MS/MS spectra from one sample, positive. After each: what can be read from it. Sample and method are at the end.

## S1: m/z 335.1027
257.0714,100 C17H9N2O+ loss of C2H6O3
335.1033,94 C19H15N2O4+ (precursor)
307.1082,41 C18H15N2O3+ loss of CO
258.0748,23
289.0975,17 C18H13N2O2+ loss of CH2O2
308.1118,11
274.0736,10
229.0762,6 C16H9N2+ loss of C3H6O4
290.1013,6
275.0786,2
295.1517,2
173.0808,2
Interpretation: Tentatively COc1cc(-c2nc(C(=O)O)cc3c2[nH]c2ccccc23)ccc1O (C19H14N2O4, [M+H]+). Class: Harmala alkaloids. RT 11.4 min.
Candidates for C19H14N2O4 [M+H]+, with the chance of each: COc1cc(-c2nc(C(=O)O)cc3c2[nH]c2ccccc23)ccc1O, p=0.60; not listed, p=0.40

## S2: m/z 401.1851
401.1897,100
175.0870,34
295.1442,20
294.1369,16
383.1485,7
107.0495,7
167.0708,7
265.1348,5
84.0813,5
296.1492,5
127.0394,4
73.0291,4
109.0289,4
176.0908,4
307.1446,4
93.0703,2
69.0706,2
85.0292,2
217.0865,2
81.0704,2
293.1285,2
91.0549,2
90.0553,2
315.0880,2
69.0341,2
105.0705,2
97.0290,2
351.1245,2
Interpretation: Low-mass fragments fit 127.0394 C6H7O3+, 109.0289 C6H5O2+, 107.0495 C7H7O+, 93.0703 C7H9+, 91.0549 C7H7+, 90.0553 C3H8NO2+, 85.0292 C4H5O2+, 84.0813 C5H10N+, 81.0704 C6H9+, 73.0291 C3H5O2+, 69.0706 C5H9+. No confident formula. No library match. RT 11.4 min.

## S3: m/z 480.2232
167.0706,100 C9H11O3+
341.1393,47
415.1775,40 C23H27O7+ loss of CH7NO2
187.0764,36 C12H11O2+
70.0658,29
137.0599,29 C8H9O2+
107.0497,25 C7H7O+
381.2555,22
175.0757,21 C11H11O2+
342.1405,18
161.0600,17 C10H9O2+
120.0814,16
445.1866,11 C24H29O8+ loss of H2O + NH3
309.1119,10
155.0706,9 C8H11O3+
185.0710,9
205.0871,9 C12H13O3+
326.1141,9
91.0545,9 C7H7+
340.1317,8
268.1706,8 C18H22NO+
281.1176,8
105.0704,7 C8H9+
277.0859,7
181.0501,7 C9H9O4+
119.0859,7 C9H11+
133.0653,7 C9H9O+
417.1535,6
Interpretation: Best ion formula, uncertain: C24H34NO9+. A better scan would help confirm this. RT 11.4 min.

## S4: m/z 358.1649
255.1015,100
167.0706,93 C9H11O3+ loss of C11H13NO2
137.0600,82 C8H9O2+
341.1386,56
121.0649,43 C8H9O+
107.0496,41 C7H7O+
91.0548,40 C7H7+
147.0812,18 C10H11O+
313.1070,18
151.0752,18 C9H11O2+
131.0496,17 C9H7O+
309.1110,16
95.0860,16 C7H11+
119.0858,16 C9H11+
81.0707,16 C6H9+
341.1757,15
90.0557,14
281.1186,14 C18H17O3+ loss of C2H7NO2
163.0757,13 C10H11O2+ loss of C10H13NO3
300.1003,13 C17H16O5+•
175.0757,12 C11H11O2+ loss of C9H13NO3
291.1019,12 C19H15O3+ loss of CH9NO2
221.0972,11 C16H13O+ loss of C4H11NO4
327.1258,11
69.0704,11 C5H9+
138.0638,11
65.0395,11 C5H5+
313.1435,11
Interpretation: The ion is C20H24NO5+. RT 11.4 min.

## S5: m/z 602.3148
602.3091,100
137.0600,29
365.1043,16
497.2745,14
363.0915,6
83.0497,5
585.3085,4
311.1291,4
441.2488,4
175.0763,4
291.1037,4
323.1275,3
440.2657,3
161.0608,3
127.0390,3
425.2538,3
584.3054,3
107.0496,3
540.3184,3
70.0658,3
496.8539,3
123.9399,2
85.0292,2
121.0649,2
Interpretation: Mass differences fit H2O to 584.3054. Low-mass fragments fit 121.0649 C8H9O+, 107.0496 C7H7O+, 85.0292 C4H5O2+, 83.0497 C5H7O+, 70.0658 C4H8N+. No confident formula. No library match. RT 11.4 min.

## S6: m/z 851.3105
851.3109,100 C42H52NaO17+ (precursor)
205.0475,38 C9H10NaO4+
471.1638,25 C23H28NaO9+
401.1214,25 C19H22NaO8+
441.1531,13 C22H26NaO8+
175.0372,7 C8H8NaO3+
107.0496,7 C7H7O+
472.1660,7
453.1555,4 C25H25O8+
639.2084,4
402.1268,4
244.0718,4 C12H13NaO4+•
458.1562,4
206.0516,3
655.2365,3
654.2327,3
137.0607,3 C8H9O2+
442.1608,2
167.0709,1
485.1802,1
457.1492,1
640.2089,1
459.1600,1
86.0971,1
204.0400,1
667.2451,1
429.1571,1
415.1388,1
Interpretation: Best ion formula, uncertain: C42H52NaO17+. RT 11.4 min.

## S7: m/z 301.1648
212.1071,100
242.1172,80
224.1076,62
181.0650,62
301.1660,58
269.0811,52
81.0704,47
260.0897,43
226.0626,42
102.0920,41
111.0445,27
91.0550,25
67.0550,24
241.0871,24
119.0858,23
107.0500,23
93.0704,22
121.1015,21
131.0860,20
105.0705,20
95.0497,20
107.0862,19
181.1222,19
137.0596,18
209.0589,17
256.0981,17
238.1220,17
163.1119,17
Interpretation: Best ion formula, uncertain: C15H25O6+. This spectrum alone may not be enough to confirm it. RT 11.5 min.

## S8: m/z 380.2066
362.2315,100
81.0704,84 C6H9+
85.0290,62 C4H5O2+
145.1014,60 C11H13+
380.2079,46 C20H30NO6+ (precursor)
106.0503,37 C3H8NO3+
105.0705,35 C8H9+
119.0860,35 C9H11+
147.1172,34 C11H15+
137.0591,34
177.0911,33 C11H13O2+
127.0394,32 C6H7O3+
95.0861,31 C7H11+
269.0988,29
121.1016,28 C9H13+
91.0549,27 C7H7+
97.0653,24 C6H9O+
93.0705,23 C7H9+
60.0451,23 C2H6NO+
123.1166,23 C9H15+
163.0755,22 C10H11O2+
107.0859,22 C8H11+
79.0548,22 C6H7+
135.0054,22
109.1014,22 C8H13+
107.0491,22 C7H7O+
69.0707,21 C5H9+
123.0444,21 C7H7O2+
Interpretation: Best ion formula, uncertain: C20H30NO6+. RT 11.5 min.

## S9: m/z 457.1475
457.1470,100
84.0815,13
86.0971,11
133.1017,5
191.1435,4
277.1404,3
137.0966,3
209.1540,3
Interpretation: Low-mass fragments fit 137.0966 C9H13O+, 133.1017 C10H13+, 86.0971 C5H12N+, 84.0815 C5H10N+. Commonly read as 86.0971 (leucine or isoleucine immonium), 84.0815 (lysine or pipecolate immonium), though other structures fit. No confident formula. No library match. RT 11.5 min.

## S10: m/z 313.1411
131.0495,100 C9H7O+ loss of C8H15NaO3
103.0549,16 C8H7+
298.0841,11
295.1540,11
255.0653,8
87.0446,7 C4H7O2+
283.0591,7
67.0549,6 C5H7+
270.0897,6
81.0706,6 C6H9+
137.0593,6
91.0547,5 C7H7+
107.0858,5 C8H11+
227.0702,5
121.0650,3
73.0290,3
93.0705,3
95.0860,3
177.0551,3
109.1015,3
107.0497,3
281.0806,3
277.2169,3
135.0806,3
271.1086,3
145.0279,3
119.0859,3
123.0810,2
Interpretation: Likely formula C17H22O4 ([M+Na]+, ion C17H22NaO4+). RT 11.5 min.

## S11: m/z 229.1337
229.1340,100 C14H17N2O+ (precursor)
153.1025,17 C8H13N2O+ loss of C6H4
135.0920,13 C8H11N2+ loss of C6H6O
94.0658,6 C6H8N+ loss of C8H9NO
212.1087,3 C14H14NO+ loss of NH3
154.1067,2
98.0606,2 C5H8NO+ loss of C9H9N
107.0496,2 C7H7O+ loss of C7H10N2
136.0951,1
145.0655,1 C10H9O+ loss of C4H8N2
81.0341,1 C5H5O+ loss of C9H12N2
67.0551,1 C5H7+ loss of C9H10N2O
86.0606,1 C4H8NO+ loss of C10H9N
214.1099,1
213.1027,1 C13H13N2O+ loss of CH4
53.0394,1 C4H5+ loss of C10H12N2O
151.0867,1 C8H11N2O+ loss of C6H6
194.0817,1
70.0658,1
97.0288,1
109.1015,1
81.0704,1
95.0688,1
212.0911,1
Interpretation: Tentatively Bacillipyrazine A, Cc1nc(C)c(Cc2ccc(O)cc2)nc1C (C14H16N2O, [M+H]+). RT 11.5 min.
Candidates for C14H16N2O [M+H]+, with the chance of each: Bacillipyrazine A, Cc1nc(C)c(Cc2ccc(O)cc2)nc1C, p=0.67; not listed, p=0.33

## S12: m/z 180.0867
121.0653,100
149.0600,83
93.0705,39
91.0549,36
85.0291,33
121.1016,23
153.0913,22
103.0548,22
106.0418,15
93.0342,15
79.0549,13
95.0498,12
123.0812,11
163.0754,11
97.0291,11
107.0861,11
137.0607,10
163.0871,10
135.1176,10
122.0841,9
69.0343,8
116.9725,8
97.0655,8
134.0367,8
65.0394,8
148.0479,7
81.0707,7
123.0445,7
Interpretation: Best ion formula, uncertain: C6H14NO5+. Some main peaks are unassigned, so the spectrum may be mixed. RT 11.5 min.

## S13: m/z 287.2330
184.1700,100 C11H22NO+ (*CCCNC(=O)CCCCCCC)
185.1735,15
127.1122,11 C8H15O+ (*C(=O)CCCCCCC)
57.0707,6 C4H9+ (*CCCC)
211.0760,5
239.0709,4
287.2342,3 C15H31N2O3+ (precursor)
271.0972,3
95.0861,2
109.1018,2
107.0496,2
Interpretation: [M+H]+ of C15H30N2O3, probably carboxymethyl-dimethyl-[3-(octanoylamino)propyl]azanium, CCCCCCCC(=O)NCCC[N+](C)(C)CC(=O)[O-]. RT 11.5 min.
Candidates for C15H30N2O3 [M+H]+, with the chance of each: carboxymethyl-dimethyl-[3-(octanoylamino)propyl]azanium, CCCCCCCC(=O)NCCC[N+](C)(C)CC(=O)[O-], p=0.80; not listed, p=0.20

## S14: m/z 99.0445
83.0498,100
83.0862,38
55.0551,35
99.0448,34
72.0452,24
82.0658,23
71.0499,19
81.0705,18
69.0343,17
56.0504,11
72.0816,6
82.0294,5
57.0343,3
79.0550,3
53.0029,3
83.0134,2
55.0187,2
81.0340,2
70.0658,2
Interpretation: Likely formula C5H6O2 ([M+H]+, ion C5H7O2+). RT 11.5 min.

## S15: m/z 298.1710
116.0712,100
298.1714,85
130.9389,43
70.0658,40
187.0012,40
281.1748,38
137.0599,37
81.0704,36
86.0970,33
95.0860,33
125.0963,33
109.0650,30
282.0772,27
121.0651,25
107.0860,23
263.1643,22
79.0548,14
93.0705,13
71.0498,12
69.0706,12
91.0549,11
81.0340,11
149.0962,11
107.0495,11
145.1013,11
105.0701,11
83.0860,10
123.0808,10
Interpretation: Low-mass fragments fit 95.0860 C7H11+, 93.0705 C7H9+, 91.0549 C7H7+, 86.0970 C5H12N+, 83.0860 C6H11+, 81.0704 C6H9+, 81.0340 C5H5O+, 79.0548 C6H7+, 71.0498 C4H7O+, 70.0658 C4H8N+, 69.0706 C5H9+. Commonly read as 86.0970 (leucine or isoleucine immonium), 70.0658 (proline immonium), though other structures fit. No confident formula. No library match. RT 11.5 min.

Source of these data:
Sample origin: Cyrtopodium glutiniferum
MS platform: Q Exactive Plus
Study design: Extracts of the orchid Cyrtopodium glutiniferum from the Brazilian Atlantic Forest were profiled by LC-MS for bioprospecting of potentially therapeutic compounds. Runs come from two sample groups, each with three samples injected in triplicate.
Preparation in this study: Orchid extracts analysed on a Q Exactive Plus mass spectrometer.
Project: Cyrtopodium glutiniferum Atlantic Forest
